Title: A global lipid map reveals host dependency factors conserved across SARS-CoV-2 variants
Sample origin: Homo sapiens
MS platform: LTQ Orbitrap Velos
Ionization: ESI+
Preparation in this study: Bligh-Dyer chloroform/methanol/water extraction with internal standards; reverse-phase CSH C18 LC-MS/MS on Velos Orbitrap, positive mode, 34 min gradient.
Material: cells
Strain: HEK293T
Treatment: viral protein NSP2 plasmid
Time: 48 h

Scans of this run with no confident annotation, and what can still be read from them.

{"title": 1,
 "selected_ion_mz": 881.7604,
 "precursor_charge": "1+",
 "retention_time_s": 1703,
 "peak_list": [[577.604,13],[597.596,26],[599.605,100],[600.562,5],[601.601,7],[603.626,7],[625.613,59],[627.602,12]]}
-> The ion is C55H102NaO6+. A better scan would help confirm this.

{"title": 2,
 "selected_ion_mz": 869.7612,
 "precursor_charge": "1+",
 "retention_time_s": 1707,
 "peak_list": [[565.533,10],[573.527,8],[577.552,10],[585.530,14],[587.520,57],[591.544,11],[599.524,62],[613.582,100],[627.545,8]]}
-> Best ion formula, uncertain: C56H101O6+. A better scan would help confirm this.

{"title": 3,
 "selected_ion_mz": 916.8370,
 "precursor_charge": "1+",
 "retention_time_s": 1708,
 "peak_list": [[589.560,15,"C39H73O3+"],[603.543,56],[617.576,100,"C37H77O6+"],[631.583,11],[899.792,34],[916.830,30,"C58H110NO6+ (precursor)"]]}
-> Ion C58H110NO6+, likely [M+NH4]+ of C58H106O6; structure open. A better scan would help confirm this.

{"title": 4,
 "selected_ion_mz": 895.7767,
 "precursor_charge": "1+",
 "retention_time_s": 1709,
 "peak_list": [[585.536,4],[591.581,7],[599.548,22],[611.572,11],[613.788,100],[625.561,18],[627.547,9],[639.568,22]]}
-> The ion is C56H104NaO6+. A better scan would help confirm this.

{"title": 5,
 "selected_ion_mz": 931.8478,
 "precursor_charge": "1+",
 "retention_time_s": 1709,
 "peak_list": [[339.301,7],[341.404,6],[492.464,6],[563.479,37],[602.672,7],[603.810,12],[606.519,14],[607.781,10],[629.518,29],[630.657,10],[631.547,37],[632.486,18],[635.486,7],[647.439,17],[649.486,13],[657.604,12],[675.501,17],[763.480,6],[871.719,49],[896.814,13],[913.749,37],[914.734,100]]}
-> Best ion formula, uncertain: C58H111N2O6+. Another ion of the same compound would help confirm this.

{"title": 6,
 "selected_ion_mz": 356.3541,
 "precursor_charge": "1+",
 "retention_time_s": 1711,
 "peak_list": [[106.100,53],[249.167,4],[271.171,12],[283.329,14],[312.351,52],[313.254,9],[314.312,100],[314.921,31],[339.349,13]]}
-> The ion is C22H46NO2+.

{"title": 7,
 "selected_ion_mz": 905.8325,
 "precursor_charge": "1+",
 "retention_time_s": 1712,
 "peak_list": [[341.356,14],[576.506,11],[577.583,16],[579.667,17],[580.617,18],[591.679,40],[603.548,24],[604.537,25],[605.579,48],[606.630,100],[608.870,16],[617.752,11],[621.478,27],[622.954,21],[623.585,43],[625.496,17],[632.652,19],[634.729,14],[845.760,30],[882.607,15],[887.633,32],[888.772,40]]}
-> Best ion formula, uncertain: C56H109N2O6+. Another ion of the same compound would help confirm this.

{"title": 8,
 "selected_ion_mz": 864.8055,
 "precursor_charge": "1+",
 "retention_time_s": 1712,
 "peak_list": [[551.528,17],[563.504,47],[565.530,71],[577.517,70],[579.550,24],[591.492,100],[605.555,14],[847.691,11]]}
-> The ion is C54H106NO6+.

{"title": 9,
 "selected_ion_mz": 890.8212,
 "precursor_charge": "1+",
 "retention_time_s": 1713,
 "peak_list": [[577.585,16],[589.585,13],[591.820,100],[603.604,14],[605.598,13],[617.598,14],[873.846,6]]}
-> Best ion formula, uncertain: C56H108NO6+. A better scan would help confirm this.

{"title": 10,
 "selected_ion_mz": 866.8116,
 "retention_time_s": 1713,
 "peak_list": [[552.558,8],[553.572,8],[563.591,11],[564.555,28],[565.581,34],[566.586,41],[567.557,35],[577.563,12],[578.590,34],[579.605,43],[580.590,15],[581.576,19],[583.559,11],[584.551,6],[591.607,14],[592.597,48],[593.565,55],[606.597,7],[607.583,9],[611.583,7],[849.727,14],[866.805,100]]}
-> Best ion formula, uncertain: C54H106NO6+. What was isolated is the M+2 isotope of that ion.

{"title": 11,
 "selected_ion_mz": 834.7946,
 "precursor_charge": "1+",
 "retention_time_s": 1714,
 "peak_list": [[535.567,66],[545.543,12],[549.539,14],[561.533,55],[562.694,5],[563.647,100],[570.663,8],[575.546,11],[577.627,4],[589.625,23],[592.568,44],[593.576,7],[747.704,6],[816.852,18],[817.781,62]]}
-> Best ion formula, uncertain: C53H104NO5+.

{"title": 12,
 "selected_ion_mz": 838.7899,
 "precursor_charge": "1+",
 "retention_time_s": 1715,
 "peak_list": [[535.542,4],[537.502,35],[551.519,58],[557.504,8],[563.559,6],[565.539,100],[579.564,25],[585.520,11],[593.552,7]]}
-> Best ion formula, uncertain: C52H104NO6+. A better scan would help confirm this.

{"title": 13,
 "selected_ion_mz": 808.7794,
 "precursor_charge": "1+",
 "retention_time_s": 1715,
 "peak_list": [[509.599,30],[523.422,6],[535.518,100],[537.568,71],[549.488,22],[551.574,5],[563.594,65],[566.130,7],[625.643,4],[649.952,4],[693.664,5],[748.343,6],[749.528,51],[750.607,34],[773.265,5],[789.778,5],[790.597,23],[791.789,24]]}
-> Best ion formula, uncertain: C51H102NO5+.

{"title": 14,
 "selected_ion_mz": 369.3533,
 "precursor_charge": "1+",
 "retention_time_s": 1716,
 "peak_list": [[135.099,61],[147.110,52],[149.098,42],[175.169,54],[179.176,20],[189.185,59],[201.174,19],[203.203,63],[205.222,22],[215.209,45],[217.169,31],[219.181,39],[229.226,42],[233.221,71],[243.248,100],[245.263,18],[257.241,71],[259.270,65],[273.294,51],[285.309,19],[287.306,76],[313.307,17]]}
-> The ion is C27H45+. A better scan would help confirm this. Some main peaks are unassigned, so the spectrum may be mixed.

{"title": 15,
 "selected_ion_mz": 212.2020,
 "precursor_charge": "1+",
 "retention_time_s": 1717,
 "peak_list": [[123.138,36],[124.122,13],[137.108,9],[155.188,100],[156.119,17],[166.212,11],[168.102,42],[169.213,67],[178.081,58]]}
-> Best ion formula, uncertain: C13H26NO+. Some main peaks are unassigned, so the spectrum may be mixed.

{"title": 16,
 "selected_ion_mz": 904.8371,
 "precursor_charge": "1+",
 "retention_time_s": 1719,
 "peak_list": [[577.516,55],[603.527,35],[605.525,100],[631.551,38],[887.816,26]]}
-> The ion is C57H110NO6+.

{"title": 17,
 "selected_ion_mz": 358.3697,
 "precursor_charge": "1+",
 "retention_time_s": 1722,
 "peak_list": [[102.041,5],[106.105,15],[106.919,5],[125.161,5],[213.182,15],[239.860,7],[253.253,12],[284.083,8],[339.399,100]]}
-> Best ion formula, uncertain: C22H48NO2+.

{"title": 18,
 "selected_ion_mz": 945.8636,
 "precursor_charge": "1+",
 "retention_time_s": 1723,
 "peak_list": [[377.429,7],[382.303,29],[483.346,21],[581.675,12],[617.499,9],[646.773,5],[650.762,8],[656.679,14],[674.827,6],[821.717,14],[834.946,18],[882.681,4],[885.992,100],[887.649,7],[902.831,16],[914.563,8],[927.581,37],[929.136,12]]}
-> Best ion formula, uncertain: C59H113N2O6+. Another ion of the same compound would help confirm this. Some main peaks are unassigned, so the spectrum may be mixed.

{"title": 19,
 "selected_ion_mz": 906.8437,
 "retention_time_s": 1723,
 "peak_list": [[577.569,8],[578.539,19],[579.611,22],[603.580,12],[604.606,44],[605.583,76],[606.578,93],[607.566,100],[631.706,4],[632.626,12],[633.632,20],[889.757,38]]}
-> The ion is C57H110NO6+. What was isolated is the M+2 isotope of that ion.

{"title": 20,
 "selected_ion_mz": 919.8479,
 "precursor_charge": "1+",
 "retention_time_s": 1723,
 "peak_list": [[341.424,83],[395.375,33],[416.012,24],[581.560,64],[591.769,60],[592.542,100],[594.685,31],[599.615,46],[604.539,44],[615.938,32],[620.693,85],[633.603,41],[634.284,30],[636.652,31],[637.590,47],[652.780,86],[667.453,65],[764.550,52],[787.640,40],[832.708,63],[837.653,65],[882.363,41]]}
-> The ion is C57H111N2O6+. Another ion of the same compound would help confirm this.

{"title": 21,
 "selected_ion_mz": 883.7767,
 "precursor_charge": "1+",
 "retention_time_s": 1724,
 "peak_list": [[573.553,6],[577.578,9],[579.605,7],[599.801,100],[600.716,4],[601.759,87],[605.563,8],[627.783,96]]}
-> The ion is C55H104NaO6+. A better scan would help confirm this. Some main peaks are unassigned, so the spectrum may be mixed.

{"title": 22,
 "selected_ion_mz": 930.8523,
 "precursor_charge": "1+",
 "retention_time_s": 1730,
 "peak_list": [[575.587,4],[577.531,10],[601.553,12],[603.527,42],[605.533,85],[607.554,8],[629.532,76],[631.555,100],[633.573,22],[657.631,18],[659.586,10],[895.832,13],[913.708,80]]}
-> The ion is C59H112NO6+.
